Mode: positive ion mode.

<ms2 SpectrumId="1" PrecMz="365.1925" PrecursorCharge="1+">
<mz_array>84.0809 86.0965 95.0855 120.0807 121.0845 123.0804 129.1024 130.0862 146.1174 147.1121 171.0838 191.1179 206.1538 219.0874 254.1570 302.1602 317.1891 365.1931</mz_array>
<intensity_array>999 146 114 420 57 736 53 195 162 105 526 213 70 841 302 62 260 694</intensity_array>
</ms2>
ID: C16H33N2O3S2+; most likely C16H32N2O3S2 as [M+H]+. No structure assigned. Likely class: Carboxylic acids and derivatives. Elutes at 3.5 min.
Ranked candidates for C16H32N2O3S2 [M+H]+: CSCCC(CCCCC(=O)NCCCCC(N)C(=O)O)SC (in silico): 18%; something else: 82%
Peaks: 84.0809 = C5H10N+; 86.0965 = C5H12N+; 95.0855 = C7H11+; 120.0807 = C8H10N+; 123.0804 = C8H11O+; 129.1024 = C6H13N2O+; 130.0862 = C6H12NO2+; 146.1174 = C7H16NO2+; 147.1121 = C6H15N2O2+; 171.0838 = C9H15OS+; 191.1179 = C11H15N2O+; 206.1538 = C13H20NO+; 219.0874 = C10H19OS2+; 254.1570 = C14H24NOS+; 302.1602 = C15H28NOS2+; 317.1891 = C15H29N2O3S+; 365.1931 = C16H33N2O3S2+ precursor

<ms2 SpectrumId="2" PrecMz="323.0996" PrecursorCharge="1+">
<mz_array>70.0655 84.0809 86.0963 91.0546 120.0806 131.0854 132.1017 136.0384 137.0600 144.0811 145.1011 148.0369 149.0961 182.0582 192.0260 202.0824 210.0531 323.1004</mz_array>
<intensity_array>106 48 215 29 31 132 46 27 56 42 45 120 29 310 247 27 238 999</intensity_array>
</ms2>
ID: Best ion formula, uncertain: C16H16N2NaO4+. Elutes at 3.5 min.
Peaks: 70.0655 = C4H8N+; 84.0809 = C5H10N+; 91.0546 = C7H7+; 120.0806 = C8H10N+; 131.0854 = C10H11+; 136.0384 = C7H6NO2+; 137.0600 = C8H9O2+; 144.0811 = C10H10N+; 145.1011 = C11H13+; 148.0369 = C6H7NNaO2+; 149.0961 = C10H13O+; 182.0582 = C10H9NNaO+; 192.0260 = C7H7NNaO4+; 210.0531 = C11H9NNaO2+; 323.1004 = C16H16N2NaO4+ precursor

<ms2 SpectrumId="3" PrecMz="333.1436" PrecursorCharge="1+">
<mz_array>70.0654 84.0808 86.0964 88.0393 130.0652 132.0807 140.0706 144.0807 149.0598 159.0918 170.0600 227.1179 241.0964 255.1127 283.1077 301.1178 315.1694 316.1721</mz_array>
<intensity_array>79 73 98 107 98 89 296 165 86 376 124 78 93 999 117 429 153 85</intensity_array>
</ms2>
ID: C17H21N2O5+; most likely C17H20N2O5 as [M+H]+. No structure assigned. Likely class: Carboxylic acids and derivatives. Elutes at 3.5 min.
Peaks: 70.0654 = C4H8N+; 84.0808 = C5H10N+; 86.0964 = C5H12N+; 88.0393 = C3H6NO2+; 130.0652 = C9H8N+; 132.0807 = C9H10N+; 140.0706 = C7H10NO2+; 144.0807 = C10H10N+; 149.0598 = C9H9O2+; 159.0918 = C10H11N2+; 170.0600 = C11H8NO+; 227.1179 = C14H15N2O+; 241.0964 = C14H13N2O2+; 255.1127 = C15H15N2O2+; 283.1077 = C16H15N2O3+; 301.1178 = C16H17N2O4+

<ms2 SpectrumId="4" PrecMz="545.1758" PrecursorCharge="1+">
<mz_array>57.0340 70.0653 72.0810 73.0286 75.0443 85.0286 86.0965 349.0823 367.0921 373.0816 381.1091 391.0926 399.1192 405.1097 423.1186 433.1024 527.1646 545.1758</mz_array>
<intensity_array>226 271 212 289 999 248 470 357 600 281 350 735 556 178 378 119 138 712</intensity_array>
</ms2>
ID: Precursor loses H2O to 527.1646, C6H10O4 to 399.1192. Small ions: 86.0965 C5H12N+, 85.0286 C4H5O2+, 75.0443 C3H7O2+, 73.0286 C3H5O2+, 72.0810 C4H10N+, 70.0653 C4H8N+, 57.0340 C3H5O+. Elutes at 3.5 min.

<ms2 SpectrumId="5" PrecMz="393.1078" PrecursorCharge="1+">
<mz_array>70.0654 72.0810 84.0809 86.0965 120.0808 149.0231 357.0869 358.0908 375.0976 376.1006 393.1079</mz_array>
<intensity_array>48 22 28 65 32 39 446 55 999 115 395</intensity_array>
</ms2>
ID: Best ion formula, uncertain: C21H17N2O6+. Elutes at 3.5 min.
Ranked candidates for C21H16N2O6 [M+H]+: O=C(O)c1cc(Nc2ccccc2C(=O)O)cc(Nc2ccccc2C(=O)O)c1 (in silico): 5%; 2-anilino-5-(4-carboxyanilino)terephthalic acid, O=C(O)c1ccc(Nc2cc(C(=O)O)c(Nc3ccccc3)cc2C(=O)O)cc1: 4%; 2,6-bis(2-carboxyanilino)benzoic acid, O=C(O)c1ccccc1Nc1cccc(Nc2ccccc2C(=O)O)c1C(=O)O: 3%; something else: 88%
Peaks: 70.0654 = C4H8N+; 357.0869 = C21H13N2O4+; 375.0976 = C21H15N2O5+; 393.1079 = C21H17N2O6+ precursor

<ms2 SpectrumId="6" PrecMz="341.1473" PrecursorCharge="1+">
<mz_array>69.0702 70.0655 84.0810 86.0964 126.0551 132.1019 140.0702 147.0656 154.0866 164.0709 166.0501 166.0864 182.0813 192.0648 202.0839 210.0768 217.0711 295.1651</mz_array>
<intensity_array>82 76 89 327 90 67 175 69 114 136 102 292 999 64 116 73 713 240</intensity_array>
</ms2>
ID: Small ions: 154.0866 C8H12NO2+, 132.1019 C6H14NO2+, 126.0551 C6H8NO2+, 86.0964 C5H12N+, 84.0810 C5H10N+, 70.0655 C4H8N+, 69.0702 C5H9+. Elutes at 3.5 min.

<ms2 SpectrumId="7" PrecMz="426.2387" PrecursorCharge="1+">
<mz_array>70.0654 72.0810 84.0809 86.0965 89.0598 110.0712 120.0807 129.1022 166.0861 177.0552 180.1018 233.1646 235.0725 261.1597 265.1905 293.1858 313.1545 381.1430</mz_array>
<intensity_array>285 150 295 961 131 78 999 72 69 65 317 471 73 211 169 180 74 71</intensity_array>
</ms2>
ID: Formula candidates: C24H32N3O4+ 0.77. The first would be C24H31N3O4 as [M+H]+. Under C24H32N3O4+: assigned ions: 313.1545 C18H21N2O3+, 293.1858 C16H25N2O3+, 265.1905 C15H25N2O2+, 261.1597 C15H21N2O2+, 233.1646 C14H21N2O+, 180.1018 C10H14NO2+, 177.0552 C10H9O3+, 166.0861 C9H12NO2+, 129.1022 C6H13N2O+, 120.0807 C8H10N+, 110.0712 C5H8N3+, 86.0965 C5H12N+, 84.0809 C5H10N+, 72.0810 C4H10N+, 70.0654 C4H8N+. Elutes at 3.5 min.

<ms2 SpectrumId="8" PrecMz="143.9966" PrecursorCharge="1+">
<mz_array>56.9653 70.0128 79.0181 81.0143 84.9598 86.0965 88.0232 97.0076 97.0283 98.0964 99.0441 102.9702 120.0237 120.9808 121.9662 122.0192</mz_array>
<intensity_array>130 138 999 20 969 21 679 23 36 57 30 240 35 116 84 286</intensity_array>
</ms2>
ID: Small ions: 79.0181 C5H3O+. Elutes at 3.5 min.

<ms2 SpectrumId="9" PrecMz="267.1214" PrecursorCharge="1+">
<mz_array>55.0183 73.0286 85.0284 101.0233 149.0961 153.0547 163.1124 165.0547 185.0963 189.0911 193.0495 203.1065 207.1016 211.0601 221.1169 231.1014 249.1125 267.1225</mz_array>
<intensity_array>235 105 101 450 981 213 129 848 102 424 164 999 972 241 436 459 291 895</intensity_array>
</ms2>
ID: Best ion formula, uncertain: C14H19O5+. A better scan would help confirm this. Elutes at 3.6 min.
Peaks: 55.0183 = C3H3O+; 73.0286 = C3H5O2+; 85.0284 = C4H5O2+; 101.0233 = C4H5O3+; 149.0961 = C10H13O+; 153.0547 = C8H9O3+; 163.1124 = C11H15O+; 165.0547 = C9H9O3+; 185.0963 = C13H13O+; 189.0911 = C12H13O2+; 193.0495 = C10H9O4+; 203.1065 = C13H15O2+; 207.1016 = C12H15O3+; 211.0601 = C10H11O5+; 221.1169 = C13H17O3+; 231.1014 = C14H15O3+; 249.1125 = C14H17O4+; 267.1225 = C14H19O5+ precursor

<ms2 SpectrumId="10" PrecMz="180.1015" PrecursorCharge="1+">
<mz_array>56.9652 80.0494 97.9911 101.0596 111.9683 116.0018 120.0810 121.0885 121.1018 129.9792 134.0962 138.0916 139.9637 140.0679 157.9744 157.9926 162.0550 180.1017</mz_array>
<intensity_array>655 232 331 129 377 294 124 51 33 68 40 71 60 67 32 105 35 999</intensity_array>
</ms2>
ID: The ion is C10H14NO2+. A better scan would help confirm this. Some main peaks are unassigned, so the spectrum may be mixed. Elutes at 3.6 min.

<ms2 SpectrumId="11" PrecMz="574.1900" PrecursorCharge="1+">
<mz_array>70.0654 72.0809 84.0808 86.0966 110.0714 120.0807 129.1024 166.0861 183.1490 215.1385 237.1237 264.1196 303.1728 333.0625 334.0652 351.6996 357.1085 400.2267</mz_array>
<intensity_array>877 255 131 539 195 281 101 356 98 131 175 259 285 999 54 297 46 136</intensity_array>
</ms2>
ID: Small ions: 129.1024 C6H13N2O+, 120.0807 C8H10N+, 110.0714 C5H8N3+, 86.0966 C5H12N+, 84.0808 C5H10N+, 72.0809 C4H10N+, 70.0654 C4H8N+. Elutes at 3.6 min.

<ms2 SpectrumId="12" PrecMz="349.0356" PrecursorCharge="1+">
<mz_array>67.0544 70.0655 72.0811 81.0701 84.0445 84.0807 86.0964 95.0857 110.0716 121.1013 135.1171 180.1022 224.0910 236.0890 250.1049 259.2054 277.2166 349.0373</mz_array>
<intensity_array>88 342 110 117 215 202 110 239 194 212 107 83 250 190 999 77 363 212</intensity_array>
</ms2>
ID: Best ion formula, uncertain: C12H14KN4O4S+. Another ion of the same compound would help confirm this. Elutes at 3.6 min.
Peaks: 67.0544 = C5H7+; 70.0655 = C4H8N+; 72.0811 = C4H10N+; 81.0701 = C6H9+; 84.0445 = C4H6NO+; 84.0807 = C5H10N+; 95.0857 = C7H11+; 110.0716 = C5H8N3+; 121.1013 = C9H13+; 180.1022 = C10H14NO2+; 224.0910 = C11H14NO4+; 349.0373 = C12H14KN4O4S+ precursor

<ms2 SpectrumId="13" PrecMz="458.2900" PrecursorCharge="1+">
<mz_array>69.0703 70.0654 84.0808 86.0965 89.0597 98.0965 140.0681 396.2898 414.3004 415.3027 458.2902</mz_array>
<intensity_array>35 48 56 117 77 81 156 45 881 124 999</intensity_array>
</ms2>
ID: Formula candidates: C27H40NO5+ 0.73. Under C27H40NO5+: fragment formulas: 414.3004 C26H40NO3+, 396.2898 C26H38NO2+, 98.0965 C6H12N+, 86.0965 C5H12N+, 84.0808 C5H10N+, 70.0654 C4H8N+, 69.0703 C5H9+. Precursor loses CO2 to 414.3004. Elutes at 3.6 min.

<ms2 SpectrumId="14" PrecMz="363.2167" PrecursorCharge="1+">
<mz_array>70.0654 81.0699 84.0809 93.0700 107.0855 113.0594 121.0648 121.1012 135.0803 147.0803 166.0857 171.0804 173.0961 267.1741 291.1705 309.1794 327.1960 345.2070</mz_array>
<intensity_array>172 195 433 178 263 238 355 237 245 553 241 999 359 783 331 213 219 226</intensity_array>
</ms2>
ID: Precursor loses H2O to 345.2070, 2 H2O to 327.1960. Small ions: 135.0803 C9H11O+, 121.1012 C9H13+, 121.0648 C8H9O+, 107.0855 C8H11+, 93.0700 C7H9+, 84.0809 C5H10N+, 81.0699 C6H9+, 70.0654 C4H8N+. Elutes at 3.6 min.

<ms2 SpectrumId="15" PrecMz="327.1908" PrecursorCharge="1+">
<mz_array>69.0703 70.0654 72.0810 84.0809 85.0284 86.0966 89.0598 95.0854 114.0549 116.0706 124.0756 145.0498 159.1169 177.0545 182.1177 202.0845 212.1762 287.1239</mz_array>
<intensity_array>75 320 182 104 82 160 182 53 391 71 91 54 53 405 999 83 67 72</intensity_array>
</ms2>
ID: Best ion formula, uncertain: C16H27N2O5+. A better scan would help confirm this. Elutes at 3.6 min.
Peaks: 69.0703 = C5H9+; 70.0654 = C4H8N+; 72.0810 = C4H10N+; 84.0809 = C5H10N+; 85.0284 = C4H5O2+; 86.0966 = C5H12N+; 89.0598 = C4H9O2+; 95.0854 = C7H11+; 114.0549 = C5H8NO2+; 116.0706 = C5H10NO2+; 124.0756 = C7H10NO+; 145.0498 = C6H9O4+; 159.1169 = C12H15+; 177.0545 = C10H9O3+; 182.1177 = C10H16NO2+

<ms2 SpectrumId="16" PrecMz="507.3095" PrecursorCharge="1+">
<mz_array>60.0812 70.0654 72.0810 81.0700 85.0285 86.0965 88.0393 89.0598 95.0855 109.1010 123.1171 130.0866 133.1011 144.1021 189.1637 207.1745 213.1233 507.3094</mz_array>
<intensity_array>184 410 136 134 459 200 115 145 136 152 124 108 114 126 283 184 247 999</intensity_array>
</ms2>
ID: Formula candidates: C24H47N2O7S+ 0.20. Small ions: 144.1021 C7H14NO2+, 133.1011 C10H13+, 130.0866 C6H12NO2+, 123.1171 C9H15+, 109.1010 C8H13+, 95.0855 C7H11+, 89.0598 C4H9O2+, 88.0393 C3H6NO2+, 86.0965 C5H12N+, 85.0285 C4H5O2+, 81.0700 C6H9+, 72.0810 C4H10N+, 70.0654 C4H8N+, 60.0812 C3H10N+. Elutes at 3.6 min.

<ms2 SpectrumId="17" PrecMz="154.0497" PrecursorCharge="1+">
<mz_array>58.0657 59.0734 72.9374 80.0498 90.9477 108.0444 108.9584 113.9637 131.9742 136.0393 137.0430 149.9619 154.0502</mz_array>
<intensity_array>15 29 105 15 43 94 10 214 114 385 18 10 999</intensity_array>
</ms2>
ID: Tentatively 5-Aminosalicylic acid, Nc1ccc(O)c(C(=O)O)c1 or a related isomer (C7H7NO3, [M+H]+). Elutes at 3.7 min.
Ranked candidates for C7H7NO3 [M+H]+: 5-Aminosalicylic acid, Nc1ccc(O)c(C(=O)O)c1: 31%; 2-Amino-5-hydroxybenzoic acid, Nc1ccc(O)cc1C(=O)O: 5%; something else: 64%
Peaks: 80.0498 = C5H6N+; 108.0444 = C6H6NO+; 136.0393 = C7H6NO2+; 154.0502 = C7H8NO3+ precursor

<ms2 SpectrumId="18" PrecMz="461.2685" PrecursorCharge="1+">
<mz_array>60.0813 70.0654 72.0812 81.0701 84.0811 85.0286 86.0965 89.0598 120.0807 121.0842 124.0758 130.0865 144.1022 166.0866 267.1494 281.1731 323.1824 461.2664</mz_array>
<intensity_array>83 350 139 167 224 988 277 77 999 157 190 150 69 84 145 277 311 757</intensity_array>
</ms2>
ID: Small ions: 166.0866 C9H12NO2+, 144.1022 C7H14NO2+, 130.0865 C6H12NO2+, 124.0758 C7H10NO+, 120.0807 C8H10N+, 89.0598 C4H9O2+, 86.0965 C5H12N+, 85.0286 C4H5O2+, 84.0811 C5H10N+, 81.0701 C6H9+, 72.0812 C4H10N+, 70.0654 C4H8N+, 60.0813 C3H10N+. Elutes at 3.7 min.

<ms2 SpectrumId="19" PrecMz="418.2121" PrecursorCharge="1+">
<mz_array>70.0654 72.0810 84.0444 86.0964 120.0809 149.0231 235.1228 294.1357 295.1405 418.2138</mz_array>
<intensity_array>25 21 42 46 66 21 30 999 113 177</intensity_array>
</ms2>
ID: Formula candidates: C25H28N3O3+ 0.73. The first would be C25H27N3O3 as [M+H]+. Under C25H28N3O3+: fragment formulas: 120.0809 C8H10N+, 86.0964 C5H12N+, 84.0444 C4H6NO+. Elutes at 3.7 min.

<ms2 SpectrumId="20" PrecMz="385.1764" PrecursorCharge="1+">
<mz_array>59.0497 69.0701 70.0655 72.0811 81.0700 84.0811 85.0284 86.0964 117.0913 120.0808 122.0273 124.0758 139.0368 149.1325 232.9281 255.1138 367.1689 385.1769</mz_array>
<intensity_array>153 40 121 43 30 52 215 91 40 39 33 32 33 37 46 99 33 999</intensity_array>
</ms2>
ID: Small ions: 149.1325 C11H17+, 124.0758 C7H10NO+, 120.0808 C8H10N+, 117.0913 C6H13O2+, 86.0964 C5H12N+, 85.0284 C4H5O2+, 84.0811 C5H10N+, 81.0700 C6H9+, 72.0811 C4H10N+, 70.0655 C4H8N+, 69.0701 C5H9+, 59.0497 C3H7O+. Elutes at 3.8 min.

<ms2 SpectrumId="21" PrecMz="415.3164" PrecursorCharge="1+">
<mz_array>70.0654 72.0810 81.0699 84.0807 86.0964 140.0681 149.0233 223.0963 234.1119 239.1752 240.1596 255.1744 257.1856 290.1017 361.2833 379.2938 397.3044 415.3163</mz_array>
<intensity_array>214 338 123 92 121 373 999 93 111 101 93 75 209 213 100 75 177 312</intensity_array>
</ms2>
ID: Small ions: 86.0964 C5H12N+, 84.0807 C5H10N+, 81.0699 C6H9+, 72.0810 C4H10N+, 70.0654 C4H8N+. Elutes at 3.8 min.

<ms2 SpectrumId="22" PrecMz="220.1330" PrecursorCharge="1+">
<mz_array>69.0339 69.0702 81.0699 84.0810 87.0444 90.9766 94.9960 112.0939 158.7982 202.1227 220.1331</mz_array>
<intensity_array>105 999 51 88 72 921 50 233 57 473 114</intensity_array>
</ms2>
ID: C13H18NO2+; most likely C13H17NO2 as [M+H]+. No structure assigned. Elutes at 3.8 min.
Peaks: 69.0339 = C4H5O+; 69.0702 = C5H9+; 81.0699 = C6H9+; 84.0810 = C5H10N+; 87.0444 = C4H7O2+; 202.1227 = C13H16NO+; 220.1331 = C13H18NO2+ precursor

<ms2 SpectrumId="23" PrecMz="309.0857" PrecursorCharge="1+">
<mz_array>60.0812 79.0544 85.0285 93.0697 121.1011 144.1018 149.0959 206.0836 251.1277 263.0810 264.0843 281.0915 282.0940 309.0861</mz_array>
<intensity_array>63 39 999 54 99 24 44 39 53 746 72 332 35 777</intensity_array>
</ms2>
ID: Best ion formula, uncertain: C17H13N2O4+. A better scan would help confirm this. Elutes at 3.8 min.
Ranked candidates for C17H12N2O4 [M+H]+: Flazin, O=C(O)c1cc2c([nH]c3ccccc32)c(-c2ccc(CO)o2)n1: 47%; something else: 53%
Peaks: 85.0285 = C4H5O2+; 263.0810 = C16H11N2O2+; 281.0915 = C16H13N2O3+; 309.0861 = C17H13N2O4+ precursor

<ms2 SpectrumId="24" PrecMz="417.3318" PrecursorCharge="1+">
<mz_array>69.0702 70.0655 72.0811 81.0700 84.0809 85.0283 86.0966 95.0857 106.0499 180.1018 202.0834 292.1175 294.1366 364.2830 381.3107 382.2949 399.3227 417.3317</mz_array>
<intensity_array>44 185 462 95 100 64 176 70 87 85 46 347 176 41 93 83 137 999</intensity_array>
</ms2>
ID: Best ion formula, uncertain: C22H45N2O5+. Elutes at 3.8 min.
Peaks: 69.0702 = C5H9+; 70.0655 = C4H8N+; 72.0811 = C4H10N+; 81.0700 = C6H9+; 84.0809 = C5H10N+; 85.0283 = C4H5O2+; 86.0966 = C5H12N+; 95.0857 = C7H11+; 106.0499 = C3H8NO3+; 180.1018 = C10H14NO2+; 381.3107 = C22H41N2O3+; 382.2949 = C22H40NO4+; 399.3227 = C22H43N2O4+; 417.3317 = C22H45N2O5+ precursor

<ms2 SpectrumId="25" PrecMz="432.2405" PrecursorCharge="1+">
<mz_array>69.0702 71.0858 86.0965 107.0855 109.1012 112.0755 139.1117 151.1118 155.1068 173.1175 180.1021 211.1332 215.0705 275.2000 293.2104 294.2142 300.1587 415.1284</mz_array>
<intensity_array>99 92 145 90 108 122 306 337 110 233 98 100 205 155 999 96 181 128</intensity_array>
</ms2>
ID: C21H38NO6S+; most likely C21H37NO6S as [M+H]+. No structure assigned. Elutes at 3.9 min.
Peaks: 69.0702 = C5H9+; 71.0858 = C5H11+; 86.0965 = C5H12N+; 107.0855 = C8H11+; 109.1012 = C8H13+; 112.0755 = C6H10NO+; 139.1117 = C9H15O+; 151.1118 = C10H15O+; 155.1068 = C9H15O2+; 173.1175 = C9H17O3+; 180.1021 = C10H14NO2+; 211.1332 = C12H19O3+; 215.0705 = C13H11O3+; 275.2000 = C18H27O2+; 293.2104 = C18H29O3+; 300.1587 = C18H22NO3+

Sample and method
Organism or sample type: Homo sapiens
Acquired on: Q Exactive
Preparation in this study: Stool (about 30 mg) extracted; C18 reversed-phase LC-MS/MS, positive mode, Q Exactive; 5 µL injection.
Sample: clinical group: inflammatory bowel disease; material: feces; method: C18 reversed-phase, positive mode, Q Exactive
Dataset: SEED - Hyperbaric
